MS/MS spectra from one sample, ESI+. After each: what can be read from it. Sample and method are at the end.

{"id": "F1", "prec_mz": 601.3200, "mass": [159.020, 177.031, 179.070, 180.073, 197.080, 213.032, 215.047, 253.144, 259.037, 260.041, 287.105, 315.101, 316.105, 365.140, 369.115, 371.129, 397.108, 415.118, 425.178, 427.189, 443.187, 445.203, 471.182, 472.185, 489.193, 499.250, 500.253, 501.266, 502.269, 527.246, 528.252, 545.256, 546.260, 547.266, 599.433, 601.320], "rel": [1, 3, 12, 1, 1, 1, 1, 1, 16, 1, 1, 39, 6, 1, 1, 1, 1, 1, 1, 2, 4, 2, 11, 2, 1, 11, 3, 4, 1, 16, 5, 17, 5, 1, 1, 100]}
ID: Ion C28H51NaO10P+, likely [M+Na]+ of C28H51O10P; structure open. This scan alone may not settle the call. Confidence 0.72. It comes off at 494 s.
Annotated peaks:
  m/z 427.189 C19H33NaO7P+
  m/z 471.182 C20H33NaO9P+
  m/z 545.256 C24H43NaO10P+ (C4H8 lost)
  m/z 601.320 C28H51NaO10P+ precursor

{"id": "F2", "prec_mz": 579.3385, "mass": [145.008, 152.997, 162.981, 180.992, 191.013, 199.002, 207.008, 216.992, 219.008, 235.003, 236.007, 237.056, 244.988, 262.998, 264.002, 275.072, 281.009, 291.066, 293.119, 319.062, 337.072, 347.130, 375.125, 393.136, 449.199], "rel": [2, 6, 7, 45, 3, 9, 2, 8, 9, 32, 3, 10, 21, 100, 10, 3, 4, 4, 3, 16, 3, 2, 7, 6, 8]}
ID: Best ion formula, uncertain: C28H52O10P+. This scan alone may not settle the call. It comes off at 494 s.

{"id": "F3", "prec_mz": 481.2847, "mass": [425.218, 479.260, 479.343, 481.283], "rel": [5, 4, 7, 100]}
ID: Best ion formula, uncertain: C32H37N2O2+. This scan alone may not settle the call. It comes off at 496 s.

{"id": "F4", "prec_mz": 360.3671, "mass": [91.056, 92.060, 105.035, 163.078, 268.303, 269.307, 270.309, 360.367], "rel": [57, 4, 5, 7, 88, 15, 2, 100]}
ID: Tentatively Cetalkonium, CCCCCCCCCCCCCCCC[N+](C)(C)Cc1ccccc1 or a related isomer (C25H46N, [M]+). Class: Benzene and substituted derivatives. Confidence 0.58. It comes off at 499 s.
Candidates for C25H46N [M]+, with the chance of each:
  0.58 Cetalkonium, CCCCCCCCCCCCCCCC[N+](C)(C)Cc1ccccc1
  0.42 none of these
Annotated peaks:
  m/z 91.056 C7H7+
  m/z 268.303 C18H38N+ (C7H8 lost)
  m/z 360.367 C25H46N+ precursor

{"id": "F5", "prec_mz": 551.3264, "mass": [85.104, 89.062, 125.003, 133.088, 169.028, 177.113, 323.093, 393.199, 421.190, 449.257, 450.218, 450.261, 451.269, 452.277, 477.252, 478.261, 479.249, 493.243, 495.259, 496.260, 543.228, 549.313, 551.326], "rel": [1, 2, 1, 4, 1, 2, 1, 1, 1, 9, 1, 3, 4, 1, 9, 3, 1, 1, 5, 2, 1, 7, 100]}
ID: Ion C33H44FN2O4+, likely [M+H]+ of C33H43FN2O4; structure open. This scan alone may not settle the call. Confidence 0.70. It comes off at 507 s.
Candidates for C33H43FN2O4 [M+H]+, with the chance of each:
  0.27 Cc1nc2c(cc(C3CCC(C)(C)CC3)n2C)c(-c2cc(F)c3c(c2C)CCCO3)c1C(OC(C)(C)C)C(=O)O
  0.73 none of these
Annotated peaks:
  m/z 393.199 C24H26FN2O2+
  m/z 421.190 C25H26FN2O3+
  m/z 477.252 C29H34FN2O3+ (C4H10O lost)
  m/z 551.326 C33H44FN2O4+ precursor

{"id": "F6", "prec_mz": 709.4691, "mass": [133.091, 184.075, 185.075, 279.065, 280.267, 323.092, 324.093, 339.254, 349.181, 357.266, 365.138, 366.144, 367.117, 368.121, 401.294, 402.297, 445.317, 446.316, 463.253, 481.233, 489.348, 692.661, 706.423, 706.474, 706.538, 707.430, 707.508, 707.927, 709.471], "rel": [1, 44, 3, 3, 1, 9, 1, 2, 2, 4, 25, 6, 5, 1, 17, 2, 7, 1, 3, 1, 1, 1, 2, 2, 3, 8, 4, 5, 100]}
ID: Tentatively the lipid SM 32:3;O2 (C37H71N2O6P, [M+K]+). Another ion of the same compound would help confirm this. Confidence 0.56. It comes off at 514 s.

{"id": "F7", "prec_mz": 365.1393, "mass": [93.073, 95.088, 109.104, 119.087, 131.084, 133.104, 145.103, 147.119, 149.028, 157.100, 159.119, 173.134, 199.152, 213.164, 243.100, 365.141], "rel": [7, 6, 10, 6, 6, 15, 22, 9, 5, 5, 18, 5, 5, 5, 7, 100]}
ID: Best ion formula, uncertain: C22H21O5+. Confidence 0.64. It comes off at 528 s.
Annotated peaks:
  m/z 95.088 C7H11+
  m/z 119.087 C9H11+
  m/z 131.084 C10H11+
  m/z 145.103 C11H13+
  m/z 147.119 C11H15+
  m/z 157.100 C12H13+
  m/z 159.119 C12H15+
  m/z 243.100 C15H15O3+
  m/z 365.141 C22H21O5+ precursor

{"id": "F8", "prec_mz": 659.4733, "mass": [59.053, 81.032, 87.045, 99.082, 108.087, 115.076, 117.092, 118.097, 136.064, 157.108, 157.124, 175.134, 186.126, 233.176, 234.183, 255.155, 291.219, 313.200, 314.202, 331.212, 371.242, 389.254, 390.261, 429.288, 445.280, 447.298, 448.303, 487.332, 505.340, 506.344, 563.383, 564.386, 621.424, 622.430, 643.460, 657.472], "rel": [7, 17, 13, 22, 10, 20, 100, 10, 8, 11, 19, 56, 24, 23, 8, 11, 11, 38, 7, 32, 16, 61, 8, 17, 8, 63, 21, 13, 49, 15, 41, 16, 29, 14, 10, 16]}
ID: Fragments with one fitting formula: 87.045 C4H7O2+. Tentative formulas, best first: C36H67O10+, score 0.25. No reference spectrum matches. It comes off at 529 s.

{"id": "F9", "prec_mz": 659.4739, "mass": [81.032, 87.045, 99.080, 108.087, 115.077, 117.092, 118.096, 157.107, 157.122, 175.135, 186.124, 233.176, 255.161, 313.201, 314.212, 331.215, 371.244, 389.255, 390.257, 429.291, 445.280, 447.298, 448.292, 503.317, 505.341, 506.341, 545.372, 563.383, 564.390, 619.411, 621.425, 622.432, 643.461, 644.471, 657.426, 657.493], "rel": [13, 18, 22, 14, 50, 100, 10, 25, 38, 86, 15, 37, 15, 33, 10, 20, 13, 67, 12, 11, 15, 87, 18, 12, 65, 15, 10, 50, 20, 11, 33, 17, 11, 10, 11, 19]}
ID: Fragments with one fitting formula: 87.045 C4H7O2+. No formula scored well. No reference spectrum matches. It comes off at 531 s.

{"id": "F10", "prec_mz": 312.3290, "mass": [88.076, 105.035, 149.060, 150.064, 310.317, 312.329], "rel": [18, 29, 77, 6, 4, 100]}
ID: Ion formula C20H42NO+; adduct and structure open. This scan alone may not settle the call. It comes off at 534 s.

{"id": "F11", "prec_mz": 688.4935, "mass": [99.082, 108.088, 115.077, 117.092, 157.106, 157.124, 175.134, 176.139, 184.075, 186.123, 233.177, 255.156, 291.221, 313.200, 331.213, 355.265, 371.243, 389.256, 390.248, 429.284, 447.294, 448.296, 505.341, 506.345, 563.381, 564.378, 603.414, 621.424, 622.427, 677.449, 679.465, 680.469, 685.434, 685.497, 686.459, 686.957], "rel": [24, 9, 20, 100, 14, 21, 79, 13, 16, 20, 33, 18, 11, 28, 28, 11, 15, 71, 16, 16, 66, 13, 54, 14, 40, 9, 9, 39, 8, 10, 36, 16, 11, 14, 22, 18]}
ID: Best ion formula, uncertain: C37H70NO10+. It comes off at 540 s.
Annotated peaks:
  m/z 99.082 C6H11O+
  m/z 115.077 C6H11O2+
  m/z 117.092 C6H13O2+
  m/z 157.124 C9H17O2+
  m/z 175.134 C9H19O3+
  m/z 184.075 C12H10NO+
  m/z 233.177 C12H25O4+
  m/z 313.200 C17H29O5+
  m/z 331.213 C17H31O6+
  m/z 355.265 C24H35O2+
  m/z 371.243 C20H35O6+
  m/z 389.256 C20H37O7+
  m/z 390.248 C19H36NO7+
  m/z 429.284 C23H41O7+
  m/z 447.294 C23H43O8+
  m/z 505.341 C26H49O9+
  m/z 563.381 C29H55O10+
  m/z 564.378 C28H54NO10+
  m/z 603.414 C32H59O10+ (C5H11N lost)

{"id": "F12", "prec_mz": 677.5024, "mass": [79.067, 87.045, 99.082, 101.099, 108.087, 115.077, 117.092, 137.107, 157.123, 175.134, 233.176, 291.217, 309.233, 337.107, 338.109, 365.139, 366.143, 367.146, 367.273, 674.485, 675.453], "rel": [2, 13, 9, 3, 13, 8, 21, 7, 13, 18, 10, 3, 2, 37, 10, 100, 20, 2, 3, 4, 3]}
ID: Best ion formula, uncertain: C37H70N2NaO7+. This scan alone may not settle the call. It comes off at 542 s.

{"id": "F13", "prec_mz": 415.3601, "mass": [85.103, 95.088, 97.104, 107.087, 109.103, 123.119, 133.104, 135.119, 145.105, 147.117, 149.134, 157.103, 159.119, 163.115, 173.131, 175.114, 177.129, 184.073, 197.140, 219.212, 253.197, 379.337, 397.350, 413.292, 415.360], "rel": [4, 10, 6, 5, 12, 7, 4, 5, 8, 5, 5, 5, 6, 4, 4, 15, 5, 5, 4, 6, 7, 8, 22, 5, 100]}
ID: Ion C28H47O2+, likely [M+H]+ of C28H46O2; structure open. Confidence 0.76. It comes off at 550 s.
Candidates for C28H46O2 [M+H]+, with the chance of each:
  0.11 CC(C)C(C)CCC(C)C1CCC2C3C(C=O)=C4CC(O)CCC4(C)C3CCC12C
  0.07 7-Ketocampesterol, CC(C)C(C)CCC(C)C1CCC2C3C(=O)C=C4CC(O)CCC4(C)C3CCC12C
  0.04 CCC(CCCC1CCC2C3C(=O)C=C4CC(O)CCC4(C)C3CCC12C)C(C)C
  0.03 CC(CCCC(C)(C)C)C1CCC2C3C(=O)C=C4CC(O)CCC4(C)C3CCC12C
  0.75 none of these
Annotated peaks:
  m/z 85.103 C6H13+
  m/z 107.087 C8H11+
  m/z 109.103 C8H13+
  m/z 123.119 C9H15+
  m/z 135.119 C10H15+
  m/z 147.117 C11H15+
  m/z 149.134 C11H17+
  m/z 157.103 C12H13+
  m/z 159.119 C12H15+
  m/z 173.131 C13H17+
  m/z 175.114 C12H15O+
  m/z 177.129 C12H17O+
  m/z 219.212 C16H27+
  m/z 379.337 C28H43+ (2 H2O lost)
  m/z 397.350 C28H45O+ (H2O lost)
  m/z 415.360 C28H47O2+ precursor

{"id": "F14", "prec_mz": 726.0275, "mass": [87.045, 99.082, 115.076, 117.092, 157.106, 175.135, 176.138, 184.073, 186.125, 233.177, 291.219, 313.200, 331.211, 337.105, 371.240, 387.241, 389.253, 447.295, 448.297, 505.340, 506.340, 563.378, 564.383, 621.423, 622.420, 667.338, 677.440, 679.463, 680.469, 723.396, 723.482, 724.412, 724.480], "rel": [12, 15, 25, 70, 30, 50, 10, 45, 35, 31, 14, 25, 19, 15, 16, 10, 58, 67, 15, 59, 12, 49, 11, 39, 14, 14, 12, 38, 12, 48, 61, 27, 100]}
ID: Fragments with one fitting formula: 99.082 C6H11O+, 87.045 C4H7O2+. No formula scored well. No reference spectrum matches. It comes off at 555 s.

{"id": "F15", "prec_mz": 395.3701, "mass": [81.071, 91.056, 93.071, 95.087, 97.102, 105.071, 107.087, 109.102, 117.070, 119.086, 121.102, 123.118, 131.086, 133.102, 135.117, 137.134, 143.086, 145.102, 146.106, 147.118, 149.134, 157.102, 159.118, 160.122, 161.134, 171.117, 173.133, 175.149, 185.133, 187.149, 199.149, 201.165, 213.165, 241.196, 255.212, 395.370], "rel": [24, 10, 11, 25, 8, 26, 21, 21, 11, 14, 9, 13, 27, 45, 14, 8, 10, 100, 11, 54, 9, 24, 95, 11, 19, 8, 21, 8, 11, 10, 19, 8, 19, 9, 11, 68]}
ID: Ion C29H47+, likely [M+H-2H2O]+ of C29H50O2; structure open. Class: Steroids and steroid derivatives. Confidence 0.90. It comes off at 555 s.
Annotated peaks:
  m/z 81.071 C6H9+
  m/z 91.056 C7H7+
  m/z 93.071 C7H9+
  m/z 95.087 C7H11+
  m/z 97.102 C7H13+
  m/z 105.071 C8H9+
  m/z 107.087 C8H11+
  m/z 109.102 C8H13+
  m/z 117.070 C9H9+
  m/z 119.086 C9H11+
  m/z 121.102 C9H13+
  m/z 123.118 C9H15+
  m/z 131.086 C10H11+
  m/z 133.102 C10H13+
  m/z 135.117 C10H15+
  m/z 137.134 C10H17+
  m/z 143.086 C11H11+
  m/z 145.102 C11H13+
  m/z 147.118 C11H15+
  m/z 149.134 C11H17+
  m/z 157.102 C12H13+
  m/z 159.118 C12H15+
  m/z 161.134 C12H17+
  m/z 171.117 C13H15+
  m/z 173.133 C13H17+
  m/z 175.149 C13H19+
  m/z 185.133 C14H17+
  m/z 187.149 C14H19+
  m/z 199.149 C15H19+
  m/z 201.165 C15H21+
  m/z 213.165 C16H21+
  m/z 241.196 C18H25+
  m/z 255.212 C19H27+
  m/z 395.370 C29H47+ precursor

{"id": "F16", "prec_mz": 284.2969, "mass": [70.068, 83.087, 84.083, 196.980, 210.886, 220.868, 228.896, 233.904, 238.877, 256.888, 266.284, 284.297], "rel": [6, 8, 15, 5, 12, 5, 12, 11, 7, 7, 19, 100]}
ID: Ion C18H38NO+, likely [M+H]+ of C18H37NO; structure open. It comes off at 556 s.

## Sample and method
Species: Homo sapiens
Acquired on: maXis
Preparation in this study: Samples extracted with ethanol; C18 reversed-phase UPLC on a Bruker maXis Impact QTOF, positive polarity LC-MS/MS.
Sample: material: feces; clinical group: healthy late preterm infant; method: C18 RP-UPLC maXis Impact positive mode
